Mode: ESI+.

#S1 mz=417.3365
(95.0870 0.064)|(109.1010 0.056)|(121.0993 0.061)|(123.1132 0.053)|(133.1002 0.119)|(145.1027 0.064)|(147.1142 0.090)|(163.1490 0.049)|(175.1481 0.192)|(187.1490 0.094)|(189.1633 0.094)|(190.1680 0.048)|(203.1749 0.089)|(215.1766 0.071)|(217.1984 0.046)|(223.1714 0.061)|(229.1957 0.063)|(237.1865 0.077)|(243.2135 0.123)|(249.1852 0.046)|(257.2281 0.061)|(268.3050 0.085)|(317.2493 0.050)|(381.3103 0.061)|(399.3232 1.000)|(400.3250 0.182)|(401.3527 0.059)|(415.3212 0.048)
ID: The ion is C27H45O3+. This scan alone may not settle the call. Elutes at 8.1 min.

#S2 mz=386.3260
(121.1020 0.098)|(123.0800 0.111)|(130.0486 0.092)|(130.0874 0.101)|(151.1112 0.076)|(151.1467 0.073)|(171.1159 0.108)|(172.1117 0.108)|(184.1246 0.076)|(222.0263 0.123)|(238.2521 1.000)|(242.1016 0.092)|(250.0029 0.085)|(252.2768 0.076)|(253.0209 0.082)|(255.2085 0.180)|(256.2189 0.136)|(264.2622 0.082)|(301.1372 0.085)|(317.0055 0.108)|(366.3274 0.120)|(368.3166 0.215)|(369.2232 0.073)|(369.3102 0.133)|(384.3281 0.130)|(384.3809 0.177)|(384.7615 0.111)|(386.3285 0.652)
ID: Formula candidates: C22H44NO4+ (33% of fragment height). The first would be C22H43NO4 as [M+H]+. Assuming C22H44NO4+: assigned ions: 368.3166 C22H42NO3+, 238.2521 C16H32N+, 172.1117 C12H14N+, 171.1159 C13H15+, 151.1112 C10H15O+, 123.0800 C8H11O+, 121.1020 C9H13+. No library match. Elutes at 8.1 min.

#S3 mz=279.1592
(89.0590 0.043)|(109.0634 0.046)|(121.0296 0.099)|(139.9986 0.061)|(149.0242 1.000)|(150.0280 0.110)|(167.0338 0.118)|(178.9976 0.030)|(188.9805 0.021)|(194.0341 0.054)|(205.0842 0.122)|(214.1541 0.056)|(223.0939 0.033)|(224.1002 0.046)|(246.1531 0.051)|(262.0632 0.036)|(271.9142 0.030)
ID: The ion is C16H23O4+. This scan alone may not settle the call. Elutes at 8.1 min.

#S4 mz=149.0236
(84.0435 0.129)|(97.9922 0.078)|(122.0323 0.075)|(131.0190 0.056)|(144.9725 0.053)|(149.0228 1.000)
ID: Tentative composition C8H5O3+. Possibly formed in the source. Elutes at 8.1 min.

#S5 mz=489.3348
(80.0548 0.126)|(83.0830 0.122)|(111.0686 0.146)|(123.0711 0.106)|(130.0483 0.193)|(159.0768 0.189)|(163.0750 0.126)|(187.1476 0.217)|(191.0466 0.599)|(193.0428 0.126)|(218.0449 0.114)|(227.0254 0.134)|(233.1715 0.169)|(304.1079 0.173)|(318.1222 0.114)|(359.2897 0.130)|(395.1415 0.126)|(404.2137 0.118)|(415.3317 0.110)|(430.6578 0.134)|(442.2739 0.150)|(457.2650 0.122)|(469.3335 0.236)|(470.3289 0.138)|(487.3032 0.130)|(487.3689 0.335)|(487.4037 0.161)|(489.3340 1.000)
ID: Fragments with one fitting formula: 159.0768 C6H11N2O3+. Formula: undetermined. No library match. Elutes at 8.1 min.

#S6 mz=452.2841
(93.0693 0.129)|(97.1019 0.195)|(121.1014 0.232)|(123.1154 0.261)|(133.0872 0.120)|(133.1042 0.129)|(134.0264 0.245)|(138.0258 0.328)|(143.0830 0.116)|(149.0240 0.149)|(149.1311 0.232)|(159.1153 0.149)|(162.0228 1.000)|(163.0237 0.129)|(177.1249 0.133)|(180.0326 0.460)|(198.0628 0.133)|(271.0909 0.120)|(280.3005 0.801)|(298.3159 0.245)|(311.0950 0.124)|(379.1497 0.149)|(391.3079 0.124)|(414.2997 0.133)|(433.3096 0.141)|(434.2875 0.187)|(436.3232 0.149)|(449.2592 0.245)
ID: Fragments with one fitting formula: 121.1014 C9H13+, 93.0693 C7H9+. Formula: undetermined. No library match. Elutes at 8.1 min.

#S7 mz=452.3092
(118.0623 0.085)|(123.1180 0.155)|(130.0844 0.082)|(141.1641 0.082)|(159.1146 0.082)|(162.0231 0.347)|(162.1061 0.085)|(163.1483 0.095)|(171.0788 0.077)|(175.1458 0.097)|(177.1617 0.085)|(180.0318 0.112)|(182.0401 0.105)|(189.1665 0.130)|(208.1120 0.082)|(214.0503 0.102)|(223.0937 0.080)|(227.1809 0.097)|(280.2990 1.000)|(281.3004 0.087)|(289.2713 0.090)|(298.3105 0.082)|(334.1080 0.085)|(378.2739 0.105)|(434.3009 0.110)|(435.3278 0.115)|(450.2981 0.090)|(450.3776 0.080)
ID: Fragments with one fitting formula: 163.1483 C12H19+, 141.1641 C10H21+. Formula: undetermined. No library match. Elutes at 8.2 min.

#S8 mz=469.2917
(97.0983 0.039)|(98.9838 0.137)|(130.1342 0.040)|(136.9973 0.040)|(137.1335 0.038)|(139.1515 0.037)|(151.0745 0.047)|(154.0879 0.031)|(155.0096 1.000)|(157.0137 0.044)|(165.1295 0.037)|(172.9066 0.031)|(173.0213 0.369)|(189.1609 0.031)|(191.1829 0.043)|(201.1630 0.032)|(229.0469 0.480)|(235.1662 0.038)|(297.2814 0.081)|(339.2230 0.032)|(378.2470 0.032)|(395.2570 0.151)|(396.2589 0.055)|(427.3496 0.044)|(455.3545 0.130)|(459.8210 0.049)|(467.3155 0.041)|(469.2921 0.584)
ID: Likely the lipid LPG O-16:1 (C22H45O8P, [M+H]+). Elutes at 8.3 min.
Peak formulas, by exact mass: 98.9838 H4O4P+; 151.0745 C9H11O2+; 155.0096 C3H8O5P+; 173.0213 C3H10O6P+; 229.0469 C6H14O7P+; 469.2921 C22H46O8P+ precursor

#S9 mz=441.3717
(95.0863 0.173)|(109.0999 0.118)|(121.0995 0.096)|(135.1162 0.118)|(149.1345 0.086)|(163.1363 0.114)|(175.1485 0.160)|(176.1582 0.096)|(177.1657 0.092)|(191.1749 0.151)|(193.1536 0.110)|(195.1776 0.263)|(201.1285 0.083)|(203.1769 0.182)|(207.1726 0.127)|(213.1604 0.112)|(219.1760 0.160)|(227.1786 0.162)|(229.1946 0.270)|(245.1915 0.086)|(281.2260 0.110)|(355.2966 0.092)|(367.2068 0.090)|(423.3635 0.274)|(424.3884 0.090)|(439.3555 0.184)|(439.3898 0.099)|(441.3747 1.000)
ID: The ion is C30H49O2+. Elutes at 8.3 min.

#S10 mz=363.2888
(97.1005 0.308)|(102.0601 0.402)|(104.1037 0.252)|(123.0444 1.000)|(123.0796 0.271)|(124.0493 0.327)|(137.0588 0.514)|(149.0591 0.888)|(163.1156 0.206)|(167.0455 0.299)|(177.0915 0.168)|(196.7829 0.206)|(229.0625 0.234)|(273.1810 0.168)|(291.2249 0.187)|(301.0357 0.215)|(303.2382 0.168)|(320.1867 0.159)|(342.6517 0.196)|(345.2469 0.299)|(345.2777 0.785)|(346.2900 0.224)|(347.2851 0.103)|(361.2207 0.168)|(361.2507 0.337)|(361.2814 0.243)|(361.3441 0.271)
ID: The ion is C23H39O3+. Possibly formed in the source. Elutes at 8.4 min.

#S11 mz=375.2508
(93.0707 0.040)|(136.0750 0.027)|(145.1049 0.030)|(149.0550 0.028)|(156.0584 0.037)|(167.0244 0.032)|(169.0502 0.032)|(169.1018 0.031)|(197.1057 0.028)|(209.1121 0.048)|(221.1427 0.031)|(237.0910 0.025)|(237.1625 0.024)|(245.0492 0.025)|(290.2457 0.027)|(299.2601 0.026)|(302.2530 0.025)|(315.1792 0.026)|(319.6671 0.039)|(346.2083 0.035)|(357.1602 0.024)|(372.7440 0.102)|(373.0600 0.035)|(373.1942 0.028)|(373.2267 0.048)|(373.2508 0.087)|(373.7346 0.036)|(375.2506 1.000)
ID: The ion is C21H36NaO4+. Another ion of the same compound would help confirm this. Elutes at 8.4 min.

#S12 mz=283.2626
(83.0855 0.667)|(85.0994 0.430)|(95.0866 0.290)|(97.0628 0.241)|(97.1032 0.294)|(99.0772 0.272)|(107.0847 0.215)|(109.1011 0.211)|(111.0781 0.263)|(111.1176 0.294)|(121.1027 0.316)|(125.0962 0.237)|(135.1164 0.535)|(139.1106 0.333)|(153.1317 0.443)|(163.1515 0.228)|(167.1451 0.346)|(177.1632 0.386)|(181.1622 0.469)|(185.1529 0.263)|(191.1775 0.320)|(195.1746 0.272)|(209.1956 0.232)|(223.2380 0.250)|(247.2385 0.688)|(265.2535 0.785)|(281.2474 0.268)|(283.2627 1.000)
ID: The ion is C18H35O2+. This scan alone may not settle the call. Elutes at 8.4 min.

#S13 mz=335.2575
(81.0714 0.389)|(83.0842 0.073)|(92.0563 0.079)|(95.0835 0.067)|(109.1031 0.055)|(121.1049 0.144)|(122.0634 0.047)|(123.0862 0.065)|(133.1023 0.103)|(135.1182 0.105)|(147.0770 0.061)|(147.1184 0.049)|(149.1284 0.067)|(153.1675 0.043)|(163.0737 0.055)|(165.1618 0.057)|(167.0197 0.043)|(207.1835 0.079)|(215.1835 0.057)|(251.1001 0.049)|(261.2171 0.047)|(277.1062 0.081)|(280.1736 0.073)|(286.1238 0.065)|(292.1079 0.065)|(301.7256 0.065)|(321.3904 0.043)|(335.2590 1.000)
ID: The ion is C21H35O3+. This scan alone may not settle the call. Elutes at 8.4 min.

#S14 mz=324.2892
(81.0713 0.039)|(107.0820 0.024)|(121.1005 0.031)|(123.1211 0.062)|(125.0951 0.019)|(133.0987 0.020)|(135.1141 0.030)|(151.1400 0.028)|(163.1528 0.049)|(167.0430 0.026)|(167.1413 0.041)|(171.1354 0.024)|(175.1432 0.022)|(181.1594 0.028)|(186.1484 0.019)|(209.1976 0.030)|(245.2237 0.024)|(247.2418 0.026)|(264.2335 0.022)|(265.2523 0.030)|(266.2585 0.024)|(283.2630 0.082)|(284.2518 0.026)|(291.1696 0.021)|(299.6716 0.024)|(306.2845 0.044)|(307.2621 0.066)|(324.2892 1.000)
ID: The ion is C20H38NO2+. Elutes at 8.5 min.

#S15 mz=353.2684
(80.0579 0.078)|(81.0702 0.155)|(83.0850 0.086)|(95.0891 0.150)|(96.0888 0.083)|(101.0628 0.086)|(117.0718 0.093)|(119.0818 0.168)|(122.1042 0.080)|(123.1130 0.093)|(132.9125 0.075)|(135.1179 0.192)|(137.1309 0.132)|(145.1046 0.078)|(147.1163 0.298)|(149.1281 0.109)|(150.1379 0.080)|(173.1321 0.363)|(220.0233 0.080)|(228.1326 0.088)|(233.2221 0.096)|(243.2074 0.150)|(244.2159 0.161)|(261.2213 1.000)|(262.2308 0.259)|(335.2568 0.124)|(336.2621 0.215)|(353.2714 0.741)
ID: Neutral losses: H2O to 335.2568. Formula candidates: C21H37O4+ (38% of fragment height). The first would be C21H36O4 as [M+H]+. Assuming C21H37O4+: peaks explained: 335.2568 C21H35O3+, 261.2213 C18H29O+, 173.1321 C13H17+, 147.1163 C11H15+, 83.0850 C6H11+, 81.0702 C6H9+. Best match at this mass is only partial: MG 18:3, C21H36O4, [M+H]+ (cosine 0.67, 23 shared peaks). Elutes at 8.5 min.

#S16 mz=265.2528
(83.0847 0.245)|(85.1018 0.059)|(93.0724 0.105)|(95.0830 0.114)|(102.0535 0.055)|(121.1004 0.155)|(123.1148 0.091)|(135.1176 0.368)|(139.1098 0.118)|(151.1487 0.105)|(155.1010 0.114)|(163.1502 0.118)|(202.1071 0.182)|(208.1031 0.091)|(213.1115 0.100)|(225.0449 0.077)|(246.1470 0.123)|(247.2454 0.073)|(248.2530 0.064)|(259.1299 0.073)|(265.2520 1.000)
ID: The ion is C18H33O+. Elutes at 8.5 min.

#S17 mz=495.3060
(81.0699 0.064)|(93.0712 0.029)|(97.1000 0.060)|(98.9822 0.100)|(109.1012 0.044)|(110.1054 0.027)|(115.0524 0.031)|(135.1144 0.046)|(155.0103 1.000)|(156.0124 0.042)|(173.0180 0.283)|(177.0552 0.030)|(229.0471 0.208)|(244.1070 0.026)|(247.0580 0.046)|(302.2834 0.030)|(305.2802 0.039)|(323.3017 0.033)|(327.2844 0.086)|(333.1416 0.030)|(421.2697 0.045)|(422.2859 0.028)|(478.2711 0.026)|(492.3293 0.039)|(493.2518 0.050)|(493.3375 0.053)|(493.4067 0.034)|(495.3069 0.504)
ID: C24H48O8P+; most likely C24H47O8P as [M+H]+. No structure assigned. Class: Glycerophospholipids. This scan alone may not settle the call. Elutes at 8.5 min.
Peak formulas, by exact mass: 81.0699 C6H9+; 109.1012 C8H13+; 155.0103 C3H8O5P+; 229.0471 C6H14O7P+; 247.0580 C6H16O8P+; 421.2697 C21H42O6P+ (C3H6O2 lost); 495.3069 C24H48O8P+ precursor

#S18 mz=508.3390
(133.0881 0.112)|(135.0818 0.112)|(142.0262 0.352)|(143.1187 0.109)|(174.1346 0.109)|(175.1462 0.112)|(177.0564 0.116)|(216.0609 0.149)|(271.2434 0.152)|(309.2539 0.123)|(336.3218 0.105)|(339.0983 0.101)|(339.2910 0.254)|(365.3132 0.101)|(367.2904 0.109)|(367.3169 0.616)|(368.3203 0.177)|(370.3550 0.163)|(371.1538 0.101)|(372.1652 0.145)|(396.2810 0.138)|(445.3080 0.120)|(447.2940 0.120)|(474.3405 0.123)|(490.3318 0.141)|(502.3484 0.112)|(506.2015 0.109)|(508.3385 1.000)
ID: Tentative composition C25H51NO7P+. Elutes at 8.6 min.

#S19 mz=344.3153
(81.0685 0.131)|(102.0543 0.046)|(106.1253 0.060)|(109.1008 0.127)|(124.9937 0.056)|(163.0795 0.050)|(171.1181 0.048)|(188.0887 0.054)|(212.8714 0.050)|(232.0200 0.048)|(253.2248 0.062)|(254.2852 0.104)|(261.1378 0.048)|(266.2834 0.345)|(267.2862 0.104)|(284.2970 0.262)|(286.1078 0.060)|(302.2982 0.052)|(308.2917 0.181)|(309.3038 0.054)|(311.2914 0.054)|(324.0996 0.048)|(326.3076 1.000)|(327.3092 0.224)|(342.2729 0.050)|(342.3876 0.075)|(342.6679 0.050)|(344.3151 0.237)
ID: The ion is C20H42NO3+. This scan alone may not settle the call. Elutes at 8.6 min.

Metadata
Sample origin: Mus musculus
Instrument: Bruker impact HD (Q-TOF)
Study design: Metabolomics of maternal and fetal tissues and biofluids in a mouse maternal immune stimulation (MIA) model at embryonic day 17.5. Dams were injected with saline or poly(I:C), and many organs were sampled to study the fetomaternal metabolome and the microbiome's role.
Preparation in this study: Tissue and biofluid extracts analysed by LC-MS/MS on a Bruker impact HD Q-TOF.
Time: embryonic day 17.5
Project: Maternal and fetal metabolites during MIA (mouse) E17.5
